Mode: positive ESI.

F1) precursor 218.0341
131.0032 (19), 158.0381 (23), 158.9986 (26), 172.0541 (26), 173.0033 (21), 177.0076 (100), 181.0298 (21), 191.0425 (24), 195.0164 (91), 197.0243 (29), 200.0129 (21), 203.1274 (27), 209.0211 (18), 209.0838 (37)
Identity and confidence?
Formula: undetermined. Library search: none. Retention time: 231 s.

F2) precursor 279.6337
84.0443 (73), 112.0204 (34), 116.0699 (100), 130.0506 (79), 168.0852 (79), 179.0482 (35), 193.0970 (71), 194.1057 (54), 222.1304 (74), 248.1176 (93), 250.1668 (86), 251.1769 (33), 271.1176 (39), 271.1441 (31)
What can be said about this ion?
Formula: undetermined. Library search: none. Retention time: 268 s.

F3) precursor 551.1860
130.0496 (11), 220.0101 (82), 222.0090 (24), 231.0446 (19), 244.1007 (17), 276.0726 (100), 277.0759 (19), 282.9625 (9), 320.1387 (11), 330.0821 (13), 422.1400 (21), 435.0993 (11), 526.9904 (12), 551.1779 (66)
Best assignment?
Precursor loses C5H7NO3 to 422.1400. Ranked ion formulas (unconfirmed): C25H31N2O12+ (score 0.14, explains 85%). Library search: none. Retention time: 269 s.

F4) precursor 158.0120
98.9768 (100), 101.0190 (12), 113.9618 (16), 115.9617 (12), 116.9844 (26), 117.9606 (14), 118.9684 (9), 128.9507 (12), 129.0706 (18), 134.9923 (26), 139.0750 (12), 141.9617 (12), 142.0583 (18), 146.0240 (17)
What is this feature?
Ion formula C2H8NO5S+; adduct and structure open. This ion alone may not settle the call. Much of the strong signal is not assigned to this ion. Retention time: 282 s.

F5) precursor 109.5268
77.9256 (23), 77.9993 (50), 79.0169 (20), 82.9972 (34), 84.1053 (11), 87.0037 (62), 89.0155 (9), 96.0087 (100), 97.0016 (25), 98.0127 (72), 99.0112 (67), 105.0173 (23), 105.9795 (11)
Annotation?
Formula: undetermined. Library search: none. Retention time: 319 s.

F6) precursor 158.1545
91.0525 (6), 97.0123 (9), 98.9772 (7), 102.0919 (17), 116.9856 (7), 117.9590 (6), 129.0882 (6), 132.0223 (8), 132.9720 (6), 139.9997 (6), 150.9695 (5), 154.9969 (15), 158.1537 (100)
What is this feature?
Tentative composition C9H20NO+. This scan alone may not settle the call. Retention time: 383 s.

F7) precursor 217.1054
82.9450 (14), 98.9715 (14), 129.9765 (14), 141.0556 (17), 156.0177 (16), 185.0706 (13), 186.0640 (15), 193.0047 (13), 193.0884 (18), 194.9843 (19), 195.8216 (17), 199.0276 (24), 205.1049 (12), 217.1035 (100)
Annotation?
Precursor loses CH5N to 186.0640. Formula: undetermined. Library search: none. Retention time: 393 s.

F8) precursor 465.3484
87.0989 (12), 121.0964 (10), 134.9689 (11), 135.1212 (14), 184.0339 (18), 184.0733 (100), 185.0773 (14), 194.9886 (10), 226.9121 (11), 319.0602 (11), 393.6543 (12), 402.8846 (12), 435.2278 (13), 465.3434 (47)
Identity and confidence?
Formula: undetermined. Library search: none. Retention time: 430 s.

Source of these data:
Species: Mus musculus
Acquired on: maXis
Dataset: CalTech murine model autism study
Keywords: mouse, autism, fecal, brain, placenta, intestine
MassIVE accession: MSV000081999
